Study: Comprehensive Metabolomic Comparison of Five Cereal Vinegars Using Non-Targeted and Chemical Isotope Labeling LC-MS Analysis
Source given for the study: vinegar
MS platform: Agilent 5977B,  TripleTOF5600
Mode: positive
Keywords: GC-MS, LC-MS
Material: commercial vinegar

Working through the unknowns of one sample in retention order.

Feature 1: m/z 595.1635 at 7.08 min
>70%: 325.068	577.159 [C27H29O14+ (loss of H2O)] | 30-70%: 295.066 [C10H15O10+]	337.078 [C12H17O11+]	379.066 [C17H15O10+]	391.073 [C11H19O15+]	427.105 [C22H19O9+]	457.110 [C23H21O10+]	475.105	481.127	523.126 [C27H23O11+ (loss of H8O4)]	541.139	559.127	595.160 [precursor] | 10-30%: 144.083	173.106	307.058	351.072 [C16H15O9+]	361.079 [C14H17O11+]	403.085 [C16H19O12+]	427.083	481.102	499.133	505.105	511.115	529.162	559.146 [C27H27O13+ (loss of 2 H2O)]	577.123
ID: Composition C27H31O15+; not identified further.

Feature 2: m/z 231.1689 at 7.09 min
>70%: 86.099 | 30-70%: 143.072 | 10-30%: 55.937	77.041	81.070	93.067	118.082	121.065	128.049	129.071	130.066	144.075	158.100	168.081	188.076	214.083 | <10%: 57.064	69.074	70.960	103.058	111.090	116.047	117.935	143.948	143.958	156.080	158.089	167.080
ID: Fragments with one fitting formula: 81.070 C6H9+. Formula: undetermined. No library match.

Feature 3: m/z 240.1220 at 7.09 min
>70%: 126.055 [C6H8NO2+] | 30-70%: 240.125 [precursor] | 10-30%: 194.121 | <10%: 55.055 [C4H7+]	69.073	72.934	73.029 [C3H5O2+]	73.068	81.033 [C5H5O+]	85.029 [C4H5O2+]	109.032	115.041	125.061 [C7H9O2+]	134.894	134.906
ID: Best ion formula, uncertain: C12H18NO4+.

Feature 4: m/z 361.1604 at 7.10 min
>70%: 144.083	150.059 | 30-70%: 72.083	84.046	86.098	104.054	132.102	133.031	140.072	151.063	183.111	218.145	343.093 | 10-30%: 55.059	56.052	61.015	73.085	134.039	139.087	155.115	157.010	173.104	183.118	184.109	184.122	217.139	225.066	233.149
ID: Fragments with one fitting formula: 140.072 C7H10NO2+, 139.087 C7H11N2O+, 84.046 C4H6NO+. Often a marker: 84.046 (glutamate or glutamine fragment); isomers are possible. Formula: undetermined. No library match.

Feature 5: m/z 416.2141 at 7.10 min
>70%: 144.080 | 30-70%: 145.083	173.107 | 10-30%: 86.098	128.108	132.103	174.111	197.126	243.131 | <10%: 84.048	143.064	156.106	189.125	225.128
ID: Fragments with one fitting formula: 173.107 C11H13N2+, 132.103 C6H14NO2+, 128.108 C7H14NO+, 86.098 C5H12N+. Often a marker: 86.098 (leucine or isoleucine immonium); isomers are possible. Formula: undetermined. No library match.

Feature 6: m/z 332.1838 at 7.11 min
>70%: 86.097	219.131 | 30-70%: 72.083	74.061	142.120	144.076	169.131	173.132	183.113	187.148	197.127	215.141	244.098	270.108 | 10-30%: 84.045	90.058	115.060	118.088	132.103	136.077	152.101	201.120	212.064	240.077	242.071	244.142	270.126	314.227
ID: Fragments with one fitting formula: 144.076 C5H10N3O2+, 86.097 C5H12N+, 84.045 C4H6NO+, 74.061 C3H8NO+. Often a marker: 86.097 (leucine or isoleucine immonium); isomers are possible. Formula: undetermined. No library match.

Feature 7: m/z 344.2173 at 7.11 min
>70%: 86.096 [C5H12N+]	140.069 | 30-70%: 70.068	74.063	112.075 [C6H10NO+]	132.100	134.081 [C5H12NO3+]	183.114 [C9H15N2O2+]	183.152	185.093 [C8H13N2O3+]	198.093 [C13H12NO+]	211.144 [C11H19N2O2+]	215.141 [C13H17N3+•]	284.128 | 10-30%: 84.045 [C4H6NO+]	130.064	139.087 [C7H11N2O+]	144.077 [C5H10N3O2+]	152.065	167.079	168.078 [C9H12O3+•]	187.142	212.061	213.083	243.113	270.111	326.040	327.085
ID: Likely formula C16H29N3O5 ([M+H]+, ion C16H30N3O5+).

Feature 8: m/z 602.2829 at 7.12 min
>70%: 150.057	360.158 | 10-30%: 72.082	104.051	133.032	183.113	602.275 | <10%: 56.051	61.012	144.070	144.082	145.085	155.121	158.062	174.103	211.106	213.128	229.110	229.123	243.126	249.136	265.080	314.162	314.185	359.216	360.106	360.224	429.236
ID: Fragments with one fitting formula: 144.082 C10H10N+, 72.082 C4H10N+. Formula: undetermined. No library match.

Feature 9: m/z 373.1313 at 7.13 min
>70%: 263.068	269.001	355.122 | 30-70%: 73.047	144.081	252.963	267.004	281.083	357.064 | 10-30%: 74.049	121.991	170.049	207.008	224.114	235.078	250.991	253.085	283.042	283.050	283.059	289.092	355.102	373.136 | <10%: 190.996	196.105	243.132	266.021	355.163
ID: Mass differences fit H2O to 355.122. Fragments with one fitting formula: 144.081 C10H10N+. Formula: undetermined. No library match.

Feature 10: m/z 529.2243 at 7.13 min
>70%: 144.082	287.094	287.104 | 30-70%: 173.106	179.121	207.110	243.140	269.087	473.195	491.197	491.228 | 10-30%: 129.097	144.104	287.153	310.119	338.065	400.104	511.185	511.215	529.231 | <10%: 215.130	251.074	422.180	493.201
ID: Mass differences fit H2O to 511.215. Fragments with one fitting formula: 144.082 C10H10N+. Formula: undetermined. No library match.

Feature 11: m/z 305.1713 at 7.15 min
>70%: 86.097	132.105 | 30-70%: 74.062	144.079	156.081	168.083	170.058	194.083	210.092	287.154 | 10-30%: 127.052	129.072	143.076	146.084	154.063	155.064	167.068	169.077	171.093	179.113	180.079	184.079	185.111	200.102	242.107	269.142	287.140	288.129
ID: Fragments with one fitting formula: 156.081 C11H10N+, 86.097 C5H12N+. Often a marker: 86.097 (leucine or isoleucine immonium); isomers are possible. Formula: undetermined. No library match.

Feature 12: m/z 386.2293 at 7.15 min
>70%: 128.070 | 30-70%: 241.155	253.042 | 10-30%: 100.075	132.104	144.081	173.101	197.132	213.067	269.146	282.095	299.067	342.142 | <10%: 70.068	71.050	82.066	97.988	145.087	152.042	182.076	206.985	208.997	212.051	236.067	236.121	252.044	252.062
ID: Fragments with one fitting formula: 144.081 C10H10N+, 82.066 C5H8N+. Formula: undetermined. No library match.

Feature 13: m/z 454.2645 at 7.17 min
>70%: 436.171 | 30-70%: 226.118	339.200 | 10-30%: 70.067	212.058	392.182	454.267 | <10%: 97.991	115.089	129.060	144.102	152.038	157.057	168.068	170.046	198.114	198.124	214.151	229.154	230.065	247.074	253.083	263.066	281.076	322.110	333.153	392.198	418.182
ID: Likely formula C21H35N5O6 ([M+H]+, ion C21H36N5O6+).

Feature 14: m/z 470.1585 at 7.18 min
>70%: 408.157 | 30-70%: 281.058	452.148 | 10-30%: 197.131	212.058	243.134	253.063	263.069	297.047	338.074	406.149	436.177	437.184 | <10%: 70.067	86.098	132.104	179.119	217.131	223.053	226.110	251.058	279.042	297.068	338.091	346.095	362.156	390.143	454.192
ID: Mass differences fit H2O to 452.148. Fragments with one fitting formula: 86.098 C5H12N+. Candidate ion formulas, none certain: C20H28N3O8S+ (score 0.29, explains 78%). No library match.

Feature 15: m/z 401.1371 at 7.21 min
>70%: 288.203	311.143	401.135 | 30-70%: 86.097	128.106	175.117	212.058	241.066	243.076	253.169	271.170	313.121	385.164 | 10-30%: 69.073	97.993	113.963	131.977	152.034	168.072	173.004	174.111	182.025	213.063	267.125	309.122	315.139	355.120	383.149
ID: Mass differences fit C3H2O3 to 315.139. Fragments with one fitting formula: 86.097 C5H12N+. Often a marker: 86.097 (leucine or isoleucine immonium); isomers are possible. Formula: undetermined. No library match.

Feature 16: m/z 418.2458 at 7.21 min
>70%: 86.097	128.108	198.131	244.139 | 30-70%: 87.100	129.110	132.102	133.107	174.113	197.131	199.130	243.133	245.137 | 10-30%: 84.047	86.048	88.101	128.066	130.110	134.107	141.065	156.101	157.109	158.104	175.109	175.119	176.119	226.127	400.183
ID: Fragments with one fitting formula: 132.102 C6H14NO2+, 128.108 C7H14NO+, 86.097 C5H12N+. Often a marker: 86.097 (leucine or isoleucine immonium); isomers are possible. Formula: undetermined. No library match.

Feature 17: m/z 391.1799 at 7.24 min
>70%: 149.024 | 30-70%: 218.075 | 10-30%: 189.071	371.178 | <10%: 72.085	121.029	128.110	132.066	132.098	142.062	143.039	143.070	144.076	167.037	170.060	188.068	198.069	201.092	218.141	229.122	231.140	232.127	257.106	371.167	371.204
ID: Fragments with one fitting formula: 144.076 C5H10N3O2+. Candidate ion formulas, none certain: C19H27N4O3S+ (score 0.12, explains 87%). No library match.

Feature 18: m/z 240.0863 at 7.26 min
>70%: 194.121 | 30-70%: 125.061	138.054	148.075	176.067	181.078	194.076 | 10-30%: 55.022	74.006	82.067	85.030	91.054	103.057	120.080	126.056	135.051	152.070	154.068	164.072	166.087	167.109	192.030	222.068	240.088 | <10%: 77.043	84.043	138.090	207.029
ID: Best ion formula, uncertain: C11H14NO5+.

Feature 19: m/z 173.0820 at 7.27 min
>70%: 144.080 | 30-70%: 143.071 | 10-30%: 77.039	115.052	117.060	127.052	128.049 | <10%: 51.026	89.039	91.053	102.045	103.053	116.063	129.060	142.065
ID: Mass differences fit CH2O to 143.071. Fragments with one fitting formula: 142.065 C10H8N+. Formula: undetermined. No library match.
